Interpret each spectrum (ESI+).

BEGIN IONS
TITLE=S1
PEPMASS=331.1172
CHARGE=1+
295.0960 100 C18H15O4+
267.1013 57 C17H15O3+
249.0909 27 C17H13O2+
296.0993 23
221.0964 17 C16H13O+
225.0912 13 C15H13O2+
268.1048 12
253.0857 11 C16H13O3+
227.1069 9 C15H15O2+
277.0856 8 C18H13O3+
107.0492 5 C7H7O+
250.0942 5
130.0863 4
84.0809 4
81.0700 3
207.0804 3
END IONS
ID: C18H19O6+; most likely C18H18O6 as [M+H]+. No structure assigned. Confidence 0.90. tR 172 s.
Chance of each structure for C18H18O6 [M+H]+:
  O=C(O)CCc1ccc(O)c(-c2cc(CCC(=O)O)ccc2O)c1, p=26%
  O=C(O)CCc1ccc(Oc2cc(CCC(=O)O)ccc2O)cc1, p=8%
  none of these, p=66%

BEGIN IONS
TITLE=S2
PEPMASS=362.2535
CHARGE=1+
87.0442 100 C4H7O2+
291.1950 58 C18H27O3+
137.0961 36 C9H13O+
309.2053 35 C18H29O4+
81.0701 29 C6H9+
273.1846 29 C18H25O2+
173.1175 27 C9H17O3+
121.1012 20
107.0857 20 C8H11+
109.1012 19 C8H13+
125.0961 19 C8H13O+
147.1169 19 C11H15+
95.0856 18 C7H11+
93.0700 15 C7H9+
123.0804 15 C8H11O+
95.0492 15 C6H7O+
109.0648 14 C7H9O+
211.1329 13
189.1121 13 C9H17O4+
119.0857 13 C9H11+
69.0702 12 C5H9+
204.0631 12
END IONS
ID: [M+NH4]+ of C18H32O6; a weak lead is delta14-9-PhytoF, CCC(O)C=CC(O)C1CC(O)C(CCCCCCCC(=O)O)O1 or something close to it. Confidence 0.58. tR 173 s.
Chance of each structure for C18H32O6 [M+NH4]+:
  delta14-10-PhytoF, CCC(O)C=CC1OC(C(O)CCCCCCCC(=O)O)CC1O, p=13%
  delta14-9-PhytoF, CCC(O)C=CC(O)C1CC(O)C(CCCCCCCC(=O)O)O1, p=9%
  delta10-13-PhytoF, CCC1OC(C(O)C=CC(O)CCCCCCCC(=O)O)CC1O, p=4%
  FA 18:2+4O, CCC(O)C1CC(O)C(C=CC(O)CCCCCCCC(=O)O)O1, p=4%
  none of these, p=70%

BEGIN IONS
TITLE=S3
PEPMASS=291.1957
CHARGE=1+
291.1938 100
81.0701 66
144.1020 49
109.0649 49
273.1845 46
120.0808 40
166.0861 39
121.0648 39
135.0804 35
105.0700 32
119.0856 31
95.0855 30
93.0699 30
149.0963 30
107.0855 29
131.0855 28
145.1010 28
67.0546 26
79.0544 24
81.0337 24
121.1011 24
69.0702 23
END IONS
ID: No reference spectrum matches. No formula scored well. Mass differences fit H2O to 273.1845. Low-mass fragments fit 145.1010 C11H13+, 131.0855 C10H11+, 119.0856 C9H11+, 107.0855 C8H11+, 105.0700 C8H9+, 95.0855 C7H11+, 93.0699 C7H9+, 81.0701 C6H9+, 79.0544 C6H7+, 69.0702 C5H9+, 67.0546 C5H7+. tR 178 s.

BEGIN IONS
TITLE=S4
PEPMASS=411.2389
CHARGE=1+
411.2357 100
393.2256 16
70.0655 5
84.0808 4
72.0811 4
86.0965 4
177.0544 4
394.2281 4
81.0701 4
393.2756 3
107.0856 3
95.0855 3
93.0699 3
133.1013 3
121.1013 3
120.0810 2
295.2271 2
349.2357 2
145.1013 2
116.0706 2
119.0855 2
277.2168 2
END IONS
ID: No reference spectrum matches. No formula scored well. Low-mass fragments fit 145.1013 C11H13+, 120.0810 C8H10N+, 119.0855 C9H11+, 116.0706 C5H10NO2+, 107.0856 C8H11+, 95.0855 C7H11+, 93.0699 C7H9+, 86.0965 C5H12N+, 84.0808 C5H10N+, 81.0701 C6H9+, 72.0811 C4H10N+, 70.0655 C4H8N+. Often a marker: 120.0810 (phenylalanine immonium), 86.0965 (leucine or isoleucine immonium), 84.0808 (lysine or pipecolate immonium); isomers are possible. tR 180 s.

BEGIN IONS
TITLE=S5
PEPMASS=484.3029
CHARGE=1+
484.3022 100 C24H42N3O7+ precursor
110.0713 77 C5H8N3+
156.0769 65 C6H10N3O2+
140.0682 23
84.0809 14 C5H10N+
438.2968 14 C23H40N3O5+
70.0655 9 C4H8N+
86.0965 8 C5H12N+
95.0603 7 C5H7N2+
95.0855 6 C7H11+
116.0706 6 C5H10NO2+
81.0701 5 C6H9+
293.2110 5 C18H29O3+
107.0854 5 C8H11+
93.0700 5 C7H9+
109.1008 5 C8H13+
439.2972 4
180.1019 4 C10H14NO2+
133.1015 4
466.2922 4 C24H40N3O6+
112.0870 4 C5H10N3+
95.0492 4 C6H7O+
END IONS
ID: Tentative composition C24H42N3O7+. This scan alone may not settle the call. Confidence 0.71. tR 181 s.

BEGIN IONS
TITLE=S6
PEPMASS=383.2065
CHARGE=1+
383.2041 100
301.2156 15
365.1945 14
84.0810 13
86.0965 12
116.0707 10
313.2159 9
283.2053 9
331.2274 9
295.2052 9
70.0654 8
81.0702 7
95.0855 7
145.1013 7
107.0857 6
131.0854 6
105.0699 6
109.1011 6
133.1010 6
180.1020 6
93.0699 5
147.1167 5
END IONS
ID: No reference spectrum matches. No formula scored well. Low-mass fragments fit 147.1167 C11H15+, 145.1013 C11H13+, 131.0854 C10H11+, 116.0707 C5H10NO2+, 109.1011 C8H13+, 107.0857 C8H11+, 105.0699 C8H9+, 95.0855 C7H11+, 93.0699 C7H9+, 86.0965 C5H12N+, 84.0810 C5H10N+, 81.0702 C6H9+, 70.0654 C4H8N+. Often a marker: 86.0965 (leucine or isoleucine immonium), 84.0810 (lysine or pipecolate immonium), 70.0654 (proline immonium); isomers are possible. tR 181 s.

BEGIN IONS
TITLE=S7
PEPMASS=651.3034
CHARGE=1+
86.0965 100 C5H12N+
204.0658 54 C11H10NO3+
84.0809 52 C5H10N+
164.0707 51 C9H10NO2+
140.0704 50 C7H10NO2+
142.0863 48 C7H12NO2+
70.0655 47 C4H8N+
327.1350 47 C18H19N2O4+
182.0820 42 C9H12NO3+
466.2331 42 C26H32N3O5+
72.0811 37 C4H10N+
536.2339 37 C33H32N2O5+•
206.0812 36 C11H12NO3+
166.0862 34 C9H12NO2+
313.1176 33 C17H17N2O4+
180.1025 32 C10H14NO2+
353.1135 31 C19H17N2O5+
124.0757 31 C7H10NO+
174.0549 29 C10H8NO2+
345.1446 27 C18H21N2O5+
116.0705 27 C5H10NO2+
337.1078 24
END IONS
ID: C34H43N4O9+; most likely C34H42N4O9 as [M+H]+. No structure assigned. This scan alone may not settle the call. Confidence 0.77. tR 182 s.
Chance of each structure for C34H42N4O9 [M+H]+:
  COC(=O)C1C(=O)c2c([nH]c(CC3NC(=O)C(C)=C3CCO)c2C)C1c1[nH]c(CC2NC(=O)C(CCO)=C2C)c(C)c1CCC(=O)O (in silico), p=12%
  none of these, p=88%

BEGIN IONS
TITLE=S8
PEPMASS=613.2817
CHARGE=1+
462.2674 100 C22H40NO9+
337.2524 47
126.0220 41 C2H8NO3S+
463.2707 29
480.2779 29 C22H42NO10+
319.2418 22
498.2882 16
227.1434 15 C16H19O+
208.0639 15 C7H14NO4S+
209.1325 15
338.2558 13
481.2812 10
213.1639 8 C16H21+
199.1481 7 C15H19+
159.1170 7 C12H15+
227.1785 6 C17H23+
516.2990 6 C26H46NO7S+
320.2452 5
499.2910 5
241.1950 4 C18H25+
185.1325 3
145.1011 3
END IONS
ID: [M+NH4]+ of C26H45NO10S2; a weak lead is 3-Sulfocholyltaurine, CC(CCC(=O)NCCS(=O)(=O)O)C1CCC2C3C(O)CC4CC(OS(=O)(=O)O)CCC4(C)C3CC(O)C12C or something close to it. Class: Steroids and steroid derivatives. Confidence 0.52. tR 184 s.
Chance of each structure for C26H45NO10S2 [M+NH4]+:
  3-Sulfocholyltaurine, CC(CCC(=O)NCCS(=O)(=O)O)C1CCC2C3C(O)CC4CC(OS(=O)(=O)O)CCC4(C)C3CC(O)C12C, p=28%
  CC(CCC(=O)NCCS(=O)(=O)O)C1CCC2C3C(OS(=O)(=O)O)CC4CC(O)CCC4(C)C3CC(O)C12C, p=14%
  CC(CCC(=O)NCCS(=O)(=O)O)C1CCC2C3C(O)CC4CC(O)CCC4(C)C3CC(OS(=O)(=O)O)C12C (in silico), p=3%
  none of these, p=55%

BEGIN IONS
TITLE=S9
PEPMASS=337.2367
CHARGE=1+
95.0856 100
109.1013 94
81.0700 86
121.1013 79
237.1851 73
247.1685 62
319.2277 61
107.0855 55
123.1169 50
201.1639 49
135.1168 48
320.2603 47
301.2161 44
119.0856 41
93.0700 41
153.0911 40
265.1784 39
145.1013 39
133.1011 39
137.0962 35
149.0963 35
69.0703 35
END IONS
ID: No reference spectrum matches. No formula scored well. Mass differences fit H2O to 319.2277, 2 H2O to 301.2161. Low-mass fragments fit 145.1013 C11H13+, 135.1168 C10H15+, 123.1169 C9H15+, 119.0856 C9H11+, 109.1013 C8H13+, 107.0855 C8H11+, 95.0856 C7H11+, 93.0700 C7H9+, 81.0700 C6H9+, 69.0703 C5H9+. tR 188 s.

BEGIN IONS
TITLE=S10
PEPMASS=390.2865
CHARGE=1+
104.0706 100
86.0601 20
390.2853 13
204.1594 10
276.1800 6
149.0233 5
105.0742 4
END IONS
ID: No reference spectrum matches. Formula candidates: C20H40NO6+ 0.22. Low-mass fragments fit 104.0706 C4H10NO2+, 86.0601 C4H8NO+. tR 193 s.

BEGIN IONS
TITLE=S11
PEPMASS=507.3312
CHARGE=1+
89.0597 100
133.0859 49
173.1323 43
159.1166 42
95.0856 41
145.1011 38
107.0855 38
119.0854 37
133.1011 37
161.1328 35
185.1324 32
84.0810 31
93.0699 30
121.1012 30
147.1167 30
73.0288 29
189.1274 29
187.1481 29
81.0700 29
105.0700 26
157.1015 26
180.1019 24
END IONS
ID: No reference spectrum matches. No formula scored well. Low-mass fragments fit 173.1323 C13H17+, 161.1328 C12H17+, 159.1166 C12H15+, 157.1015 C12H13+, 147.1167 C11H15+, 145.1011 C11H13+, 119.0854 C9H11+, 107.0855 C8H11+, 105.0700 C8H9+, 95.0856 C7H11+, 93.0699 C7H9+, 89.0597 C4H9O2+, 84.0810 C5H10N+, 81.0700 C6H9+, 73.0288 C3H5O2+. Often a marker: 89.0597 (polyethylene glycol unit), 84.0810 (lysine or pipecolate immonium); isomers are possible. tR 197 s.

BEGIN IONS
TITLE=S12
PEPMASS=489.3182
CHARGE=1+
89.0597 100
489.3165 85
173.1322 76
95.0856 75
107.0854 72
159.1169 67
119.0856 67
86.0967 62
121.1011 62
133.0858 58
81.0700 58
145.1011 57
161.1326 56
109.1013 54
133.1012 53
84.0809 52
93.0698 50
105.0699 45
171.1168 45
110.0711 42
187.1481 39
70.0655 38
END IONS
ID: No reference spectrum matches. No formula scored well. Low-mass fragments fit 173.1322 C13H17+, 171.1168 C13H15+, 161.1326 C12H17+, 159.1169 C12H15+, 145.1011 C11H13+, 119.0856 C9H11+, 109.1013 C8H13+, 107.0854 C8H11+, 105.0699 C8H9+, 95.0856 C7H11+, 93.0698 C7H9+, 89.0597 C4H9O2+, 86.0967 C5H12N+, 84.0809 C5H10N+, 81.0700 C6H9+, 70.0655 C4H8N+. Often a marker: 89.0597 (polyethylene glycol unit), 86.0967 (leucine or isoleucine immonium), 84.0809 (lysine or pipecolate immonium); isomers are possible. tR 197 s.

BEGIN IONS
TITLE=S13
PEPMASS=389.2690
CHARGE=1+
104.0705 100
371.2575 24 C24H35O3+
86.0601 22
353.2472 21 C24H33O2+
95.0855 20 C7H11+
81.0700 17 C6H9+
123.1167 16 C9H15+
109.1011 16 C8H13+
121.1011 15
204.1594 14
337.2372 13 C20H33O4+
133.1012 13
159.1167 13 C12H15+
107.0853 11 C8H11+
119.0855 11 C9H11+
93.0697 10 C7H9+
147.1168 10 C11H15+
135.1167 10 C10H15+
161.1322 10 C12H17+
145.1009 10 C11H13+
105.0698 9 C8H9+
335.2377 9 C24H31O+
END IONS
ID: Tentative composition C24H37O4+. Confidence 0.74. tR 198 s.

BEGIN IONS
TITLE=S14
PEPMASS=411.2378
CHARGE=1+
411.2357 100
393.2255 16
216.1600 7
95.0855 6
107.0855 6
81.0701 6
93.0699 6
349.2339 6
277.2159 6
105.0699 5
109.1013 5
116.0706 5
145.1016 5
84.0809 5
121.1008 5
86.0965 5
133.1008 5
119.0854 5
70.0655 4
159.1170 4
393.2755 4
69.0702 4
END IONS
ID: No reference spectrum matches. No formula scored well. Low-mass fragments fit 159.1170 C12H15+, 145.1016 C11H13+, 119.0854 C9H11+, 116.0706 C5H10NO2+, 109.1013 C8H13+, 107.0855 C8H11+, 105.0699 C8H9+, 95.0855 C7H11+, 93.0699 C7H9+, 86.0965 C5H12N+, 84.0809 C5H10N+, 81.0701 C6H9+, 70.0655 C4H8N+, 69.0702 C5H9+. Often a marker: 86.0965 (leucine or isoleucine immonium), 84.0809 (lysine or pipecolate immonium), 70.0655 (proline immonium); isomers are possible. tR 201 s.

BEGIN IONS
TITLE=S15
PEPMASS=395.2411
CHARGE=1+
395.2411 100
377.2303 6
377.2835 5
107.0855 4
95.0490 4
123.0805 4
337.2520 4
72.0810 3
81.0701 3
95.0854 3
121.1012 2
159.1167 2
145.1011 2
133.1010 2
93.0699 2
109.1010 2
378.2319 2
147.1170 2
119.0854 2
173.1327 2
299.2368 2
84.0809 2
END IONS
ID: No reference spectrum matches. No formula scored well. Mass differences fit H2O to 377.2303. Low-mass fragments fit 173.1327 C13H17+, 159.1167 C12H15+, 147.1170 C11H15+, 145.1011 C11H13+, 119.0854 C9H11+, 109.1010 C8H13+, 107.0855 C8H11+, 95.0854 C7H11+, 93.0699 C7H9+, 84.0809 C5H10N+, 81.0701 C6H9+, 72.0810 C4H10N+. Often a marker: 84.0809 (lysine or pipecolate immonium); isomers are possible. tR 202 s.

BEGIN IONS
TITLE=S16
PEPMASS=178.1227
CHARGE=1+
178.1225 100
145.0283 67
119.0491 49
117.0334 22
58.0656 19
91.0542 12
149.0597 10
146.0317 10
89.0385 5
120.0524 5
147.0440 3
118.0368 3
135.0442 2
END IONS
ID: C11H16NO+; most likely C11H16NO as [M]+. No structure assigned. tR 202 s.

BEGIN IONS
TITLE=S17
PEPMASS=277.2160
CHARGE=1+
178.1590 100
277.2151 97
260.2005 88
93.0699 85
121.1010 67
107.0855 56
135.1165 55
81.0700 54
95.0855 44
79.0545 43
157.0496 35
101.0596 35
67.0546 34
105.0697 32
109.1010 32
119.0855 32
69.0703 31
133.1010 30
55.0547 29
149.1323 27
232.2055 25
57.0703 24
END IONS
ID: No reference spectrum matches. No formula scored well. Low-mass fragments fit 149.1323 C11H17+, 135.1165 C10H15+, 119.0855 C9H11+, 109.1010 C8H13+, 107.0855 C8H11+, 105.0697 C8H9+, 95.0855 C7H11+, 93.0699 C7H9+, 81.0700 C6H9+, 79.0545 C6H7+, 69.0703 C5H9+, 67.0546 C5H7+, 57.0703 C4H9+, 55.0547 C4H7+. tR 206 s.

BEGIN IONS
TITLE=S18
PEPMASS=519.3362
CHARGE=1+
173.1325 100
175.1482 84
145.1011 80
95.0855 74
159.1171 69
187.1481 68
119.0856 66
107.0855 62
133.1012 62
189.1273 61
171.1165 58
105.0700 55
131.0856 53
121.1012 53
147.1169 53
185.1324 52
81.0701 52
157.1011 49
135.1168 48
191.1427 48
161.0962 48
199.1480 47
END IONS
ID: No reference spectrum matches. Formula candidates: C36H43N2O+ 0.09. Low-mass fragments fit 173.1325 C13H17+, 171.1165 C13H15+, 159.1171 C12H15+, 157.1011 C12H13+, 147.1169 C11H15+, 145.1011 C11H13+, 135.1168 C10H15+, 131.0856 C10H11+, 119.0856 C9H11+, 107.0855 C8H11+, 105.0700 C8H9+, 95.0855 C7H11+, 81.0701 C6H9+. tR 209 s.

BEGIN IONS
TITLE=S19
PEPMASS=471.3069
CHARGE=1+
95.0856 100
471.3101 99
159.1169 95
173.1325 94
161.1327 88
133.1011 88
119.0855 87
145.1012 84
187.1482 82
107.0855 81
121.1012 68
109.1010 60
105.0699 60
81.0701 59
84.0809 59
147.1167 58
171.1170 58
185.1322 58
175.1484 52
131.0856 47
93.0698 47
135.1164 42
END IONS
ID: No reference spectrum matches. Formula candidates: C24H43N2O7+ 0.48. Low-mass fragments fit 173.1325 C13H17+, 171.1170 C13H15+, 161.1327 C12H17+, 159.1169 C12H15+, 147.1167 C11H15+, 145.1012 C11H13+, 135.1164 C10H15+, 131.0856 C10H11+, 119.0855 C9H11+, 109.1010 C8H13+, 107.0855 C8H11+, 105.0699 C8H9+, 95.0856 C7H11+, 93.0698 C7H9+, 84.0809 C5H10N+, 81.0701 C6H9+. Often a marker: 84.0809 (lysine or pipecolate immonium); isomers are possible. tR 209 s.

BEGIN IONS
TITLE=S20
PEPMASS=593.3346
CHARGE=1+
344.1732 100 C19H24N2O4+•
343.1655 49 C19H23N2O4+
593.3339 34 C33H45N4O6+ precursor
468.2494 19 C26H34N3O5+
345.1776 18
467.2365 12
180.1021 12 C10H14NO2+
469.2545 10 C26H35N3O5+•
300.1441 9 C14H22NO6+
301.1551 9 C17H21N2O3+
299.1389 7 C17H19N2O3+
83.0856 4 C6H11+
95.0854 4 C7H11+
107.0855 4 C8H11+
285.1586 4 C17H21N2O2+
END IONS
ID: C33H45N4O6+; most likely C33H44N4O6 as [M+H]+. No structure assigned. Class: Tetrapyrroles and derivatives. Confidence 0.71. tR 219 s.
Chance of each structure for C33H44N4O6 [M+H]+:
  CCC1=C(C)C(Cc2[nH]c(C=C3N=C(CC4NC(=O)C(C)C4CC)C(C)=C3CCC(=O)O)c(CCC(=O)O)c2C)NC1=O (in silico), p=16%
  none of these, p=84%

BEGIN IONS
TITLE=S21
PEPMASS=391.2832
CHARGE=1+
355.2633 100 C24H35O2+
356.2665 29
337.2525 21 C24H33O+
373.2737 18 C24H37O3+
107.0855 16 C8H11+
159.1169 16 C12H15+
309.2568 16 C23H33+
147.1168 15 C11H15+
81.0700 15 C6H9+
135.1168 14 C10H15+
95.0855 13 C7H11+
213.1637 12 C16H21+
161.1326 11 C12H17+
149.0233 11 C8H5O3+
145.1012 11 C11H13+
133.1011 11
119.0855 10 C9H11+
105.0699 10 C8H9+
121.1011 10
199.1480 10 C15H19+
193.1223 8 C12H17O2+
319.2425 8 C24H31+
END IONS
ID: Likely 12-Ketolithocholic acid, CC(CCC(=O)O)C1CCC2C3CCC4CC(O)CCC4(C)C3CC(=O)C12C or a close isomer (C24H38O4, [M+H]+). Class: Steroids and steroid derivatives. Confidence 0.81. tR 220 s.
Chance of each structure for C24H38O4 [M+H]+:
  12-Ketolithocholic acid, CC(CCC(=O)O)C1CCC2C3CCC4CC(O)CCC4(C)C3CC(=O)C12C, p=28%
  CC(CCC(=O)O)C1CCC2C3CCC4CCCCC4(C)C3C(=O)C(O)C12C, p=7%
  3beta-Hydroxy-11-oxo-5beta-cholan-24-oic Acid, CC(CCC(=O)O)C1CCC2C3CCC4CC(O)CCC4(C)C3C(=O)CC12C, p=4%
  3a,7k-chenodeoxy-cholic-acid, CC(CCC(=O)O)C1CCC2C3C(=O)CC4CC(O)CCC4(C)C3CCC12C, p=4%
  7beta-Hydroxy-12-oxo-5beta-cholan-24-oic Acid, CC(CCC(=O)O)C1CCC2C3C(O)CC4CCCCC4(C)C3CC(=O)C12C, p=4%
  none of these, p=53%

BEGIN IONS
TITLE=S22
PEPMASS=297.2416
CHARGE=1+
279.2316 100 C18H31O2+
95.0856 81 C7H11+
81.0701 70 C6H9+
109.1013 52 C8H13+
67.0547 39 C5H7+
261.2210 30 C18H29O+
121.1012 27
93.0699 26 C7H9+
123.1168 26 C9H15+
107.0856 24 C8H11+
135.1169 24 C10H15+
280.2352 23
145.1013 23 C11H13+
69.0703 23 C5H9+
83.0857 18 C6H11+
147.1167 15 C11H15+
97.1013 15 C7H13+
297.2429 15 C18H33O3+ precursor
133.1013 14
137.1324 13 C10H17+
161.1326 13 C12H17+
131.0857 12 C10H11+
END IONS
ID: A weak lead: FA 18:1;O2, C18H34O4, [M+H-H2O]+. Confidence 0.55. tR 224 s.

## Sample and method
Species: Mus musculus
Acquired on: Q Exactive
Preparation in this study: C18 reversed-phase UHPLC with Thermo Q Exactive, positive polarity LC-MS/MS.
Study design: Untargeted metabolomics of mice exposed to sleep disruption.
Treatment: sleep disruption (group not specified)
Strain: C57BL/6N
Method: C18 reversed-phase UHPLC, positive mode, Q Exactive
Study: ONR MouseStudy
Accession: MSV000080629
